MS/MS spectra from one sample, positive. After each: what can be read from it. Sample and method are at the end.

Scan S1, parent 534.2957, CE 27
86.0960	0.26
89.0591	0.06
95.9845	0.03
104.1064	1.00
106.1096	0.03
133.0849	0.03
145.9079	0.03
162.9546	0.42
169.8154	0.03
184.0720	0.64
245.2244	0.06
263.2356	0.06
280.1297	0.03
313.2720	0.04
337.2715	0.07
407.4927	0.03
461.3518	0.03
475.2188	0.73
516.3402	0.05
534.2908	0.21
Tentatively the lipid LPC 16:0 (C24H50NO7P, [M+K]+). RT 194 s.
Assigned peaks: 86.0960 = C5H12N+; 104.1064 = C5H14NO+; 162.9546 = C2H5KO4P+; 245.2244 = C18H29+; 263.2356 = C18H31O+; 313.2720 = C19H37O3+; 337.2715 = C21H37O3+; 475.2188 = C21H41KO7P+; 534.2908 = C24H50KNO7P+ (precursor)

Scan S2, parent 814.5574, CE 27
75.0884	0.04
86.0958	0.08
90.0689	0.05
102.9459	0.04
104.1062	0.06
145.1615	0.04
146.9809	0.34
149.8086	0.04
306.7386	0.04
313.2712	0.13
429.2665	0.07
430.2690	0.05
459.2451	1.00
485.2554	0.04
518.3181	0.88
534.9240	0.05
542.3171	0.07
Fragments with one fitting formula: 104.1062 C5H14NO+, 86.0958 C5H12N+. No formula scored well. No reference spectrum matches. RT 190 s.

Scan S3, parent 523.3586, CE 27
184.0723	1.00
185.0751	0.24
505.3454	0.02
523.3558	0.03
The ion is C26H53NO7P+. What was isolated is the M+1 isotope of that ion. RT 191 s.

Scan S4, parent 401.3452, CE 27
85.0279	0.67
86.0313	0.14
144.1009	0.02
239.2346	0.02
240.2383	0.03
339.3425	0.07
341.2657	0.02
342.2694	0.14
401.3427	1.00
The ion is C23H46NO4+. What was isolated is the M+1 isotope of that ion. RT 193 s.

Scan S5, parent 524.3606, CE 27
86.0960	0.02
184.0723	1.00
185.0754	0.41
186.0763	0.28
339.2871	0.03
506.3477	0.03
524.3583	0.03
The ion is C26H53NO7P+. Class: Glycerophospholipids. What was isolated is the M+2 isotope of that ion. RT 193 s.

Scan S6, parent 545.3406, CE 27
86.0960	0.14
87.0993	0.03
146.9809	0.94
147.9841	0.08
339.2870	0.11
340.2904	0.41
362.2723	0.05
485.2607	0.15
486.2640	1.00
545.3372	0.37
The ion is C26H52NNaO7P+. What was isolated is the M+1 isotope of that ion. RT 193 s.

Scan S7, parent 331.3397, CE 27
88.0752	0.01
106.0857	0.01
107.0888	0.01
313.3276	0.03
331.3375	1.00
The ion is C20H44NO2+. What was isolated is the M+1 isotope of that ion. RT 193 s.

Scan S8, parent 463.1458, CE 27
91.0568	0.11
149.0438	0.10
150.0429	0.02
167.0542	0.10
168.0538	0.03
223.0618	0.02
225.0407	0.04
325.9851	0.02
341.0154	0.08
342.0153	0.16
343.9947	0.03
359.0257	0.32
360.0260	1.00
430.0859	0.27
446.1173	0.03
Reads as siloxane background ion. RT 194 s.

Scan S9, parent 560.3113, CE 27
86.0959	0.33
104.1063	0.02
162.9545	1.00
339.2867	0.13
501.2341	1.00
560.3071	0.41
Probably LPC 18:1, C26H52NO7P, as [M+K]+. RT 193 s.
Assigned peaks: 86.0959 = C5H12N+; 162.9545 = C2H5KO4P+; 339.2867 = C21H39O3+; 501.2341 = C23H43KO7P+; 560.3071 = C26H52KNO7P+ (precursor)

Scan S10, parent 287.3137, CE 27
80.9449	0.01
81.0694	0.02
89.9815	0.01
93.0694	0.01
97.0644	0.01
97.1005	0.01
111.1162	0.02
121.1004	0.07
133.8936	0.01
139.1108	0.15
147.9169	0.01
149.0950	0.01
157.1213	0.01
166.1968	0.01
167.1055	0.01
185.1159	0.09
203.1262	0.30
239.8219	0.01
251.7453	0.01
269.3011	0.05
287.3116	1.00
Ion formula probably C18H40NO+. What was isolated is the M+1 isotope of that ion. RT 188 s.

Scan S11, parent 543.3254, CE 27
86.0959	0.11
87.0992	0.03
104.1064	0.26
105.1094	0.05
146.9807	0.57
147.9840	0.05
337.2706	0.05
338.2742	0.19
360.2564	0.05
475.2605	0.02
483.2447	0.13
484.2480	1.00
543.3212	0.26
The ion is C26H50NNaO7P+. What was isolated is the M+1 isotope of that ion. RT 190 s.

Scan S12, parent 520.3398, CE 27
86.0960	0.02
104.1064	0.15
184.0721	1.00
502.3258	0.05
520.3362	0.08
C26H51NO7P+; most likely C26H50NO7P as [M+H]+. No structure assigned. RT 189 s.
Assigned peaks: 104.1064 = C5H14NO+; 184.0721 = C5H15NO4P+; 502.3258 = C26H49NO6P+; 520.3362 = C26H51NO7P+ (precursor)

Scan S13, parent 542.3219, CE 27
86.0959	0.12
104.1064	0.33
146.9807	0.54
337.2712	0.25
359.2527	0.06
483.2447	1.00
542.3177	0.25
C26H50NNaO7P+; most likely C26H50NO7P as [M+Na]+. No structure assigned. Class: Glycerophospholipids. RT 189 s.
Assigned peaks: 86.0959 = C5H12N+; 104.1064 = C5H14NO+; 146.9807 = C2H5NaO4P+; 337.2712 = C21H37O3+; 359.2527 = C21H36NaO3+; 483.2447 = C23H41NaO7P+; 542.3177 = C26H50NNaO7P+ (precursor)

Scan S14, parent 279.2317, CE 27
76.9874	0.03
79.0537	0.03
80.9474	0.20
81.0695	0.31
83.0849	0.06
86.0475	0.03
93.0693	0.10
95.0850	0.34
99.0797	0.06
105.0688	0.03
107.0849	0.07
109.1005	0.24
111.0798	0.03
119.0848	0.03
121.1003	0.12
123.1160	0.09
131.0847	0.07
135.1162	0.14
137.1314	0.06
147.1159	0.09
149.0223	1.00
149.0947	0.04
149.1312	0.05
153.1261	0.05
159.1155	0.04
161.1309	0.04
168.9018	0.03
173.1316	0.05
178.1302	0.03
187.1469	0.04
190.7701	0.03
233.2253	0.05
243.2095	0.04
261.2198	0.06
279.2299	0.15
The ion is C18H31O2+. May be an in-source fragment. RT 189 s.
Assigned peaks: 81.0695 = C6H9+; 83.0849 = C6H11+; 93.0693 = C7H9+; 95.0850 = C7H11+; 99.0797 = C6H11O+; 107.0849 = C8H11+; 109.1005 = C8H13+; 121.1003 = C9H13+; 123.1160 = C9H15+; 131.0847 = C10H11+; 135.1162 = C10H15+; 137.1314 = C10H17+; 147.1159 = C11H15+; 149.1312 = C11H17+; 153.1261 = C10H17O+; 233.2253 = C17H29+; 243.2095 = C18H27+; 261.2198 = C18H29O+; 279.2299 = C18H31O2+ (precursor)

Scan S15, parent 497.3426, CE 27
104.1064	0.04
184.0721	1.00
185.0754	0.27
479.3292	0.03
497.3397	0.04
The ion is C24H51NO7P+. What was isolated is the M+1 isotope of that ion. RT 191 s.

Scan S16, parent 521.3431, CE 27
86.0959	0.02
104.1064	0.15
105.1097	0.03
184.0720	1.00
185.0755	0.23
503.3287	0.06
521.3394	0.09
Probably LPC 18:2, C26H50NO7P, as [M+H]+. What was isolated is the M+1 isotope of that ion. RT 189 s.

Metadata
Organism or sample type: Helicoverpa armigera
Acquired on: Thermo Fusion Tribrid Orbitrap
Study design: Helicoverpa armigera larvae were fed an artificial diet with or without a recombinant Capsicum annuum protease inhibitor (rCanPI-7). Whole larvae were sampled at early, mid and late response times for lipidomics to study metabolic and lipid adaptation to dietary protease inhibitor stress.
Sample: time: early response (0.5-6 h); medium: artificial diet; material: whole larvae; treatment: artificial diet (control); method: positive mode
Dataset: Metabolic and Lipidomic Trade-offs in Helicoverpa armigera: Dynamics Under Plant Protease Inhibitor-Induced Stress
